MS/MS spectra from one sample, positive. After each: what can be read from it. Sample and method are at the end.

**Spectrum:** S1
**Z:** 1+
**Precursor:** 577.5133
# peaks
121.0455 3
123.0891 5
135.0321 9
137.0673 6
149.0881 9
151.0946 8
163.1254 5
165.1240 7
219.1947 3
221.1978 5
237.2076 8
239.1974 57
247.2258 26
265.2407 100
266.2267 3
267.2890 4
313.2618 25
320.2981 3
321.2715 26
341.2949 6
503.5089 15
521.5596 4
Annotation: The ion is C37H69O4+. A better scan would help confirm this. It comes off at 4077 s.

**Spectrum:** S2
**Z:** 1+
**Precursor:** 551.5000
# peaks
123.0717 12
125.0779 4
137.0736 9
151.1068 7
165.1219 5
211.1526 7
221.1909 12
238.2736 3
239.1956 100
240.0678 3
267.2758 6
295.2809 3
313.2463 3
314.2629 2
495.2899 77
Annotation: Ion formula probably C35H67O4+. A better scan would help confirm this. It comes off at 4082 s.

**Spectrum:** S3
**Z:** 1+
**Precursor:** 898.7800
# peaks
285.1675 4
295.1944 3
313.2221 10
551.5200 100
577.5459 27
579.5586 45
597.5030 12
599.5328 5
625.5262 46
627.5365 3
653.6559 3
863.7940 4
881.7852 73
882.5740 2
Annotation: The ion is C57H104NO6+. A better scan would help confirm this. It comes off at 4083 s.

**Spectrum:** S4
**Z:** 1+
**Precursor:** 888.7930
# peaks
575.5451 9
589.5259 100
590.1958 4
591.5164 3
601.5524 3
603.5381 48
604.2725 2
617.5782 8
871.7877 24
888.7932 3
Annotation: Ion formula probably C56H106NO6+. It comes off at 4084 s.

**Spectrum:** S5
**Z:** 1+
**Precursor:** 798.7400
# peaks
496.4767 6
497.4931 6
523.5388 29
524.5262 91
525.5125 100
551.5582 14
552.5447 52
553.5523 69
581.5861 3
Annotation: Ion formula probably C49H98NO6+. The selected precursor is its M+2 isotope peak. It comes off at 4085 s.

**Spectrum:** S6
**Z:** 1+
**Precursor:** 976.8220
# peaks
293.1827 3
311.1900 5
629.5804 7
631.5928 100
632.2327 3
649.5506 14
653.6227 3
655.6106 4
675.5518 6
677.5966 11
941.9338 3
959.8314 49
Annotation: The ion is C63H110NO6+. A better scan would help confirm this. It comes off at 4088 s.

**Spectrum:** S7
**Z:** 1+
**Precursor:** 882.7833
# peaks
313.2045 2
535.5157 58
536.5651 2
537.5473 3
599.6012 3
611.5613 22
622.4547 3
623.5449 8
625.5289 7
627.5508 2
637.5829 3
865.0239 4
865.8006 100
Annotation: Ion formula probably C57H104NO5+. A better scan would help confirm this. Some main peaks are unassigned, so the spectrum may be mixed. It comes off at 4090 s.

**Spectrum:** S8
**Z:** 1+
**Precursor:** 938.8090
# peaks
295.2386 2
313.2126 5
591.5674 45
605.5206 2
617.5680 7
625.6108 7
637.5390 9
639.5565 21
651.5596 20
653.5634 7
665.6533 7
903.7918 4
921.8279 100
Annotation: The ion is C60H108NO6+. A better scan would help confirm this. Some main peaks are unassigned, so the spectrum may be mixed. It comes off at 4091 s.

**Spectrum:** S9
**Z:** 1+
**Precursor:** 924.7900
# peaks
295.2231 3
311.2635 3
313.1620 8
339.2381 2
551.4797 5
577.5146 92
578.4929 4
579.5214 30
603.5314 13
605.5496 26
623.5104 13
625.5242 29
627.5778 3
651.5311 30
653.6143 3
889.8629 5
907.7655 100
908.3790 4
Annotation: Neutral losses: NH3 to 907.7655. Ion formula probably C59H106NO6+. A better scan would help confirm this. It comes off at 4092 s.

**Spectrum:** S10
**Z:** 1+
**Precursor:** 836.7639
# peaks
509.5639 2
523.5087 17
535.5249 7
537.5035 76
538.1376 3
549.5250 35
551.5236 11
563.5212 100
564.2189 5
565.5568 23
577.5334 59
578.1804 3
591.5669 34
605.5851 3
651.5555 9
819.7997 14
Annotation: Ion formula probably C52H102NO6+. A better scan would help confirm this. It comes off at 4093 s.

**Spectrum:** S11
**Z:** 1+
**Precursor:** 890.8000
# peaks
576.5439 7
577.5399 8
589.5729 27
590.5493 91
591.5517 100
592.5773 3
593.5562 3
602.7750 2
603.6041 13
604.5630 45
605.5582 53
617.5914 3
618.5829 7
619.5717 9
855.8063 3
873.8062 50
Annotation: Ion formula probably C56H106NO6+. The selected precursor is its M+2 isotope peak. It comes off at 4094 s.

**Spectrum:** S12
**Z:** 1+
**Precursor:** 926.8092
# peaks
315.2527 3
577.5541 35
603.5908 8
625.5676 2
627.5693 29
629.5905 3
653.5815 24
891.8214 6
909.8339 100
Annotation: Ion formula probably C59H108NO6+. Some main peaks are unassigned, so the spectrum may be mixed. It comes off at 4098 s.

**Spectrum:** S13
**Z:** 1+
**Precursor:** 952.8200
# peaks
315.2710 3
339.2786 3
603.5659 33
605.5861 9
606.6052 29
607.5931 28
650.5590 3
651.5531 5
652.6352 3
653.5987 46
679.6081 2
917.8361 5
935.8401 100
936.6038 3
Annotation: The ion is C61H110NO6+. A better scan would help confirm this. It comes off at 4098 s.

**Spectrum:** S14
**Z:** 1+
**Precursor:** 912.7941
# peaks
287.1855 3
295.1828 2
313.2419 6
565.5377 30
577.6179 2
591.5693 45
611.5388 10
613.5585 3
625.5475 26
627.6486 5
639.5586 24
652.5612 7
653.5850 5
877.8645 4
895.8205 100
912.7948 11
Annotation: Ion formula probably C58H106NO6+. It comes off at 4100 s.

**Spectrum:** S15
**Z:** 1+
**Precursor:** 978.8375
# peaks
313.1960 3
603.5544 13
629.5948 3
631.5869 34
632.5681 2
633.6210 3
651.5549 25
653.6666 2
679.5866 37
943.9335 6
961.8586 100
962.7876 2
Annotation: Ion formula probably C63H112NO6+. A better scan would help confirm this. It comes off at 4114 s.

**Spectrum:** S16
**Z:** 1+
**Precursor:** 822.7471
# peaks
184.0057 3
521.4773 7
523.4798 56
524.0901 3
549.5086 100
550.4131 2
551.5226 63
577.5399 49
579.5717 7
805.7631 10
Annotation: Ion formula probably C51H100NO6+. It comes off at 4117 s.

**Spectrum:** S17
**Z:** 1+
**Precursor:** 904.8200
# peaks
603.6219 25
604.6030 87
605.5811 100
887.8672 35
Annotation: Ion formula probably C57H108NO6+. The selected precursor is its M+2 isotope peak. It comes off at 4121 s.

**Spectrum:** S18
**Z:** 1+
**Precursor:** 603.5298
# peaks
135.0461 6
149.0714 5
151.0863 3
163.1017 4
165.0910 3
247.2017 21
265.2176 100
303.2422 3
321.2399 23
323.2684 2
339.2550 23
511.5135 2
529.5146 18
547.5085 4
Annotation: Ion formula probably C39H71O4+. A better scan would help confirm this. It comes off at 4122 s.

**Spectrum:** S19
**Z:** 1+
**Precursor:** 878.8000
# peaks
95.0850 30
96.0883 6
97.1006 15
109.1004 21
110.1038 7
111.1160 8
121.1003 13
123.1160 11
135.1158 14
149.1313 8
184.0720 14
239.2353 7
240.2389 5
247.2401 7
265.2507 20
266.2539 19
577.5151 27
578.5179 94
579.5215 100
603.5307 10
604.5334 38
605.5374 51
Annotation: Ion formula probably C55H106NO6+. The selected precursor is its M+2 isotope peak. It comes off at 4123 s.

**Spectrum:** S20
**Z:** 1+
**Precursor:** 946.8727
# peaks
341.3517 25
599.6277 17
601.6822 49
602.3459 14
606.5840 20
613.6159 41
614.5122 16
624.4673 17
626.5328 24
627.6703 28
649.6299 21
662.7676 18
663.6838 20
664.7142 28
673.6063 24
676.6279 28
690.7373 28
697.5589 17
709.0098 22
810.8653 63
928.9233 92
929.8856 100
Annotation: Peaks explained: 673.6063 C44H81O4+, 626.5328 C37H72NO6+. Ion formula probably C60H116NO6+. It comes off at 4138 s.

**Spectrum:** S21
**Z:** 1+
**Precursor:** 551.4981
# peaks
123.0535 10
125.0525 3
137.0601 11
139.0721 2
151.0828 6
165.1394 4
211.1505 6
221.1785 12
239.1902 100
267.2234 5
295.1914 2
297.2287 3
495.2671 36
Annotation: The ion is C35H67O4+. A better scan would help confirm this. It comes off at 4150 s.

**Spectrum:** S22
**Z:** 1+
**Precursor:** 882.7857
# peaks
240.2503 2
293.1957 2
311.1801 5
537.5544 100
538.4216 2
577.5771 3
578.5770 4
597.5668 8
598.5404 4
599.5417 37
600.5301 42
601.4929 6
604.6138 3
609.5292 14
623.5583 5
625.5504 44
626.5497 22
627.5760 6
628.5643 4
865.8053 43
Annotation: Ion formula probably C57H104NO5+. A better scan would help confirm this. It comes off at 4152 s.

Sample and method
Species: Homo sapiens
Acquired on: LTQ Orbitrap Velos
Preparation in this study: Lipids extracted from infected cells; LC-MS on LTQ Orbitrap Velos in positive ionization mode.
Treatment: icSARS-CoV infection
Strain: 2B4
Material: cells
Time: 24 h post-infection
Dose: MOI 5
Method: lipidomics, positive ionization, LTQ Orbitrap Velos
Data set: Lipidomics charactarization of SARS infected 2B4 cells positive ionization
Tags: proteomics
